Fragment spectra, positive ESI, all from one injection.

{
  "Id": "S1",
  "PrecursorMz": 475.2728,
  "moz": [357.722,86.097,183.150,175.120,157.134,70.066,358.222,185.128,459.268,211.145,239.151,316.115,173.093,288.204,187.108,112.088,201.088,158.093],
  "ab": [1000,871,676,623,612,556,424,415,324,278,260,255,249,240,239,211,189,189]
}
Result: Low-mass fragments fit 173.093 C7H13N2O3+, 158.093 C6H12N3O2+, 86.097 C5H12N+, 70.066 C4H8N+. Often a marker: 86.097 (leucine or isoleucine immonium), 70.066 (proline immonium); isomers are possible. Formula: undetermined. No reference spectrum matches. Elutes at 224 s.

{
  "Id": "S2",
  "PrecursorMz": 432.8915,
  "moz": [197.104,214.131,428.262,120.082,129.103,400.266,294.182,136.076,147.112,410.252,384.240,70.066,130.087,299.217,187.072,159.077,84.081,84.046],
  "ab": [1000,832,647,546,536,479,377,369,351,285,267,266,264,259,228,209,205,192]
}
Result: Low-mass fragments fit 159.077 C6H11N2O3+, 130.087 C6H12NO2+, 120.082 C8H10N+, 84.081 C5H10N+, 84.046 C4H6NO+, 70.066 C4H8N+. Often a marker: 120.082 (phenylalanine immonium), 84.081 (lysine or pipecolate immonium), 84.046 (glutamate or glutamine fragment); isomers are possible. Formula: undetermined. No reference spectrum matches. Elutes at 217 s.

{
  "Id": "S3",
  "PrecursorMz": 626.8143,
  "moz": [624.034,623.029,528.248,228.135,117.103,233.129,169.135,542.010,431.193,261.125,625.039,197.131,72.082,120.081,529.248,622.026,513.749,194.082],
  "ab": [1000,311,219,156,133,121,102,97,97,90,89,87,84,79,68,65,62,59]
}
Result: Low-mass fragments fit 169.135 C9H17N2O+, 120.081 C8H10N+, 117.103 C5H13N2O+. Formula: undetermined. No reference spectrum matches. Elutes at 227 s.

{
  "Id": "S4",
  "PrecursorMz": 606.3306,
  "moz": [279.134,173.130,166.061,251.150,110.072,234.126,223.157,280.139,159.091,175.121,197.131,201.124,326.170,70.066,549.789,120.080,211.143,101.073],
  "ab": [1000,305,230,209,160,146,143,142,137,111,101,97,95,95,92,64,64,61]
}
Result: Low-mass fragments fit 70.066 C4H8N+. Formula: undetermined. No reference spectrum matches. Elutes at 236 s.

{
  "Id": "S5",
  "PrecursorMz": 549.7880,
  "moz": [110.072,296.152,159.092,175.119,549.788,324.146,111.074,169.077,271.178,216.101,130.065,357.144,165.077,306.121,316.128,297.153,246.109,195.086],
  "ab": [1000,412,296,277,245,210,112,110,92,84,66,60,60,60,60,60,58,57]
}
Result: Low-mass fragments fit 159.092 C10H11N2+, 130.065 C9H8N+. Often a marker: 159.092 (tryptophan immonium); isomers are possible. Formula: undetermined. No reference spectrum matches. Elutes at 221 s.

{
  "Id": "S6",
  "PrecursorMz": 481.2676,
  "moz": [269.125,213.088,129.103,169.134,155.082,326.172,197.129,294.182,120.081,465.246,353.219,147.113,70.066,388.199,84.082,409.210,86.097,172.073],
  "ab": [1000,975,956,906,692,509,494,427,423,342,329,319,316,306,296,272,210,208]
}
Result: Low-mass fragments fit 147.113 C6H15N2O2+, 120.081 C8H10N+, 86.097 C5H12N+, 84.082 C5H10N+, 70.066 C4H8N+. Often a marker: 120.081 (phenylalanine immonium), 86.097 (leucine or isoleucine immonium), 84.082 (lysine or pipecolate immonium); isomers are possible. Formula: undetermined. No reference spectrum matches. Elutes at 237 s.

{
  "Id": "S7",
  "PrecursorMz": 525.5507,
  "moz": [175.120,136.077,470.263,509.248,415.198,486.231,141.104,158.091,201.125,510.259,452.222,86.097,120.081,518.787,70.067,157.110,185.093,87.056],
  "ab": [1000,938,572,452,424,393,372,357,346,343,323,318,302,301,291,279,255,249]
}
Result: Low-mass fragments fit 141.104 C7H13N2O+, 136.077 C8H10NO+, 120.081 C8H10N+, 87.056 C3H7N2O+, 86.097 C5H12N+. Often a marker: 136.077 (tyrosine immonium), 120.081 (phenylalanine immonium), 86.097 (leucine or isoleucine immonium); isomers are possible. Formula: undetermined. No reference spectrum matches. Elutes at 223 s.

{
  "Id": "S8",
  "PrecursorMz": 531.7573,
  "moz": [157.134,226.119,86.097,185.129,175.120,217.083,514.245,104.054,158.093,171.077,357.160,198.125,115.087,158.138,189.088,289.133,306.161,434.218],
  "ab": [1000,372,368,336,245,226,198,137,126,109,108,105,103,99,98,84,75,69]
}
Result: Low-mass fragments fit 171.077 C7H11N2O3+, 158.093 C6H12N3O2+, 115.087 C5H11N2O+, 86.097 C5H12N+. Often a marker: 86.097 (leucine or isoleucine immonium); isomers are possible. Formula: undetermined. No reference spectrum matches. Elutes at 218 s.

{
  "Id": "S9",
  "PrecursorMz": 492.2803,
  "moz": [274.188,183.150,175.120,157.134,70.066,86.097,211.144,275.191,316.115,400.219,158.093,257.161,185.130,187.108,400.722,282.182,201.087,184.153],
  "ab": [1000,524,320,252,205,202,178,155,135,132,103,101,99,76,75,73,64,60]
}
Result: Low-mass fragments fit 158.093 C6H12N3O2+, 86.097 C5H12N+, 70.066 C4H8N+. Often a marker: 86.097 (leucine or isoleucine immonium), 70.066 (proline immonium); isomers are possible. Formula: undetermined. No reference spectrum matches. Elutes at 216 s.

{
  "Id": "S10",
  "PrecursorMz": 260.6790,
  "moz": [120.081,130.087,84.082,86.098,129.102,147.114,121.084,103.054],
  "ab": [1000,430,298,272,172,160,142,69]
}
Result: Formula: undetermined. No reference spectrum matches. Elutes at 217 s.

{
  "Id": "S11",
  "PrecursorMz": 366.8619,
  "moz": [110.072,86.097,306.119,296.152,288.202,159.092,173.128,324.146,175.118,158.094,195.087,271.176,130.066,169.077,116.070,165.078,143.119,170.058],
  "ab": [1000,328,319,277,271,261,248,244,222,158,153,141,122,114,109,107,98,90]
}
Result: Low-mass fragments fit 159.092 C10H11N2+, 143.119 C7H15N2O+, 130.066 C9H8N+, 116.070 C5H10NO2+, 86.097 C5H12N+. Often a marker: 159.092 (tryptophan immonium), 86.097 (leucine or isoleucine immonium); isomers are possible. Formula: undetermined. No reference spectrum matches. Elutes at 222 s.

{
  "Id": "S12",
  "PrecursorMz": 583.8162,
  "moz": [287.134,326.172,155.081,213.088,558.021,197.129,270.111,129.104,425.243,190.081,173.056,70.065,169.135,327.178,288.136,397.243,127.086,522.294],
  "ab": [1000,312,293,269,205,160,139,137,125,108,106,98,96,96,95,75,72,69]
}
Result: Low-mass fragments fit 173.056 C6H9N2O4+, 169.135 C9H17N2O+, 70.065 C4H8N+. Formula: undetermined. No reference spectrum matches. Elutes at 232 s.

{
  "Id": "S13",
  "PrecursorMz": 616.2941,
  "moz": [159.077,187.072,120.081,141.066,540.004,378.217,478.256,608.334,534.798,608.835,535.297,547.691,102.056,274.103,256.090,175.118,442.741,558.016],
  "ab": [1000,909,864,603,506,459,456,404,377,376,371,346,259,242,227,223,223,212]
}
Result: Low-mass fragments fit 159.077 C6H11N2O3+, 141.066 C6H9N2O2+, 120.081 C8H10N+, 102.056 C4H8NO2+. Often a marker: 120.081 (phenylalanine immonium); isomers are possible. Formula: undetermined. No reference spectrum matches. Elutes at 217 s.

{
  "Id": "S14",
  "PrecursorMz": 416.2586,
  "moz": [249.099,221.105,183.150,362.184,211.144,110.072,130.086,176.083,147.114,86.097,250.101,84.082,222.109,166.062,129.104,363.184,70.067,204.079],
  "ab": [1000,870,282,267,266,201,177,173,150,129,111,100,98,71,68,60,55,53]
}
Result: Low-mass fragments fit 129.104 C6H13N2O+, 86.097 C5H12N+, 84.082 C5H10N+. Formula: undetermined. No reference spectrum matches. Elutes at 234 s.

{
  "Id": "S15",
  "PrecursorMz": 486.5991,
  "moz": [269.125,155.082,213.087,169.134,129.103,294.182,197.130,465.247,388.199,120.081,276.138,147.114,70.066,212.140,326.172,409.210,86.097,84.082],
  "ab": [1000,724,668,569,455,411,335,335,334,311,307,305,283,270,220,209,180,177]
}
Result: Low-mass fragments fit 147.114 C6H15N2O2+, 120.081 C8H10N+, 86.097 C5H12N+, 84.082 C5H10N+, 70.066 C4H8N+. Often a marker: 120.081 (phenylalanine immonium), 86.097 (leucine or isoleucine immonium), 84.082 (lysine or pipecolate immonium); isomers are possible. Formula: undetermined. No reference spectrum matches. Elutes at 229 s.

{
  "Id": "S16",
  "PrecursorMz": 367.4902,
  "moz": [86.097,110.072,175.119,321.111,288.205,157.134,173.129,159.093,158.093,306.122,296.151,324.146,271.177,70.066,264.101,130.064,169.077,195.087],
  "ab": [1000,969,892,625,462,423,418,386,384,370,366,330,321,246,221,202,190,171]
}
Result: Low-mass fragments fit 159.093 C10H11N2+, 158.093 C6H12N3O2+, 86.097 C5H12N+, 70.066 C4H8N+. Often a marker: 159.093 (tryptophan immonium), 86.097 (leucine or isoleucine immonium), 70.066 (proline immonium); isomers are possible. Formula: undetermined. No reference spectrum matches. Elutes at 218 s.

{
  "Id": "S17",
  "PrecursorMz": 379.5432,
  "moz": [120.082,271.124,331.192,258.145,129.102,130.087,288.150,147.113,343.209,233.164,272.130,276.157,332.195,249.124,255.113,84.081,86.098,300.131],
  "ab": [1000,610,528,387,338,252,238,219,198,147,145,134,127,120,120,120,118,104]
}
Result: Low-mass fragments fit 147.113 C6H15N2O2+, 120.082 C8H10N+, 86.098 C5H12N+, 84.081 C5H10N+. Often a marker: 120.082 (phenylalanine immonium); isomers are possible. Formula: undetermined. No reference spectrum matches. Elutes at 226 s.

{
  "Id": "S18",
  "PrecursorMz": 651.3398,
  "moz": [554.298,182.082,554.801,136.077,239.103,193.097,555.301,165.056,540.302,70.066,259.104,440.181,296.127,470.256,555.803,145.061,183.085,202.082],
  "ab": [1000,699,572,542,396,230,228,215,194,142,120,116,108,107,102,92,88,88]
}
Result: Low-mass fragments fit 145.061 C5H9N2O3+, 136.077 C8H10NO+, 70.066 C4H8N+. Often a marker: 136.077 (tyrosine immonium); isomers are possible. Formula: undetermined. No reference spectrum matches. Elutes at 226 s.

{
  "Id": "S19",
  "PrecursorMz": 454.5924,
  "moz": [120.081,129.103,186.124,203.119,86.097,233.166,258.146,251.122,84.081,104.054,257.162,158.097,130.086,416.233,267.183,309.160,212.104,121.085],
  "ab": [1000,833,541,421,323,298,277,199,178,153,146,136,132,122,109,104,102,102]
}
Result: Low-mass fragments fit 158.097 C11H12N+, 120.081 C8H10N+, 86.097 C5H12N+, 84.081 C5H10N+. Often a marker: 120.081 (phenylalanine immonium), 86.097 (leucine or isoleucine immonium), 84.081 (lysine or pipecolate immonium); isomers are possible. Formula: undetermined. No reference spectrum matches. Elutes at 220 s.

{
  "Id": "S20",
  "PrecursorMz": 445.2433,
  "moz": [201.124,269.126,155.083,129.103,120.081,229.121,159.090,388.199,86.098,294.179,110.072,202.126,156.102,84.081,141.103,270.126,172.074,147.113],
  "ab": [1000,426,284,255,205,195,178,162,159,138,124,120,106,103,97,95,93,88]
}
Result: Low-mass fragments fit 147.113 C6H15N2O2+, 120.081 C8H10N+, 110.072 C5H8N3+, 84.081 C5H10N+. Often a marker: 120.081 (phenylalanine immonium); isomers are possible. Formula: undetermined. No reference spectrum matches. Elutes at 225 s.

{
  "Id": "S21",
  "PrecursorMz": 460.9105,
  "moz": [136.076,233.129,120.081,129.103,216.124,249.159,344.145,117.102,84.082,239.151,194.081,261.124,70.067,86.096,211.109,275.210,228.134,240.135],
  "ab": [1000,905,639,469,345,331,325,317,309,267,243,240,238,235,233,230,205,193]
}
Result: Low-mass fragments fit 120.081 C8H10N+, 117.102 C5H13N2O+, 84.082 C5H10N+. Often a marker: 120.081 (phenylalanine immonium), 84.082 (lysine or pipecolate immonium); isomers are possible. Formula: undetermined. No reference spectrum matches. Elutes at 216 s.

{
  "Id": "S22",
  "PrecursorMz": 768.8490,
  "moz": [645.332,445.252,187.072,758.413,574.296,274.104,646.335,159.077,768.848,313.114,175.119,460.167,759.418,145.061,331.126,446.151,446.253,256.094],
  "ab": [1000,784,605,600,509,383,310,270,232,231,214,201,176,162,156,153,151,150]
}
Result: Low-mass fragments fit 159.077 C6H11N2O3+, 145.061 C5H9N2O3+. Formula: undetermined. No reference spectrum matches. Elutes at 223 s.

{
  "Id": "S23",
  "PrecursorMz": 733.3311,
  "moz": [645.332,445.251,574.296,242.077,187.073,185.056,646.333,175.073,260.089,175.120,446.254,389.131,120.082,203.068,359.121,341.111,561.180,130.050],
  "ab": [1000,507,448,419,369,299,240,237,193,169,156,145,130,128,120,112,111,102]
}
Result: Low-mass fragments fit 130.050 C5H8NO3+, 120.082 C8H10N+. Formula: undetermined. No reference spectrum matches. Elutes at 225 s.

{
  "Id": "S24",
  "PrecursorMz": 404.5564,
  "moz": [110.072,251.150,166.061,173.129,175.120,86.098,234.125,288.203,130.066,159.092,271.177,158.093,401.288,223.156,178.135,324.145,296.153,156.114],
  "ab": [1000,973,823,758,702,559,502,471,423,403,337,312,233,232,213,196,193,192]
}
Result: Low-mass fragments fit 159.092 C10H11N2+, 158.093 C6H12N3O2+, 130.066 C9H8N+, 110.072 C5H8N3+, 86.098 C5H12N+. Often a marker: 159.092 (tryptophan immonium), 130.066 (indole methylene), 110.072 (histidine immonium); isomers are possible. Formula: undetermined. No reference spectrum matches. Elutes at 234 s.

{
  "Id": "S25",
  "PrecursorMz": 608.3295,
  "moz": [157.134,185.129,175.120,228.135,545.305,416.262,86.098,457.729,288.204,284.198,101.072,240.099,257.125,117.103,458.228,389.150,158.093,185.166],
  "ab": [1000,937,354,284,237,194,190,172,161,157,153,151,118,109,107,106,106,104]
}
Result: Low-mass fragments fit 158.093 C6H12N3O2+, 117.103 C5H13N2O+, 101.072 C4H9N2O+, 86.098 C5H12N+. Often a marker: 86.098 (leucine or isoleucine immonium); isomers are possible. Formula: undetermined. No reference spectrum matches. Elutes at 229 s.

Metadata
Source: Homo sapiens
MS platform: maXis
Study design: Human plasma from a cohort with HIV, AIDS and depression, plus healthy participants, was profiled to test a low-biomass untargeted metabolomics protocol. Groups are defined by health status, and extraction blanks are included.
Clinical group: depression
Material: blood plasma
Method: C18 reverse phase, positive ESI, Bruker maXis Impact HD
Extract: ethanol-water (9:1)
Study: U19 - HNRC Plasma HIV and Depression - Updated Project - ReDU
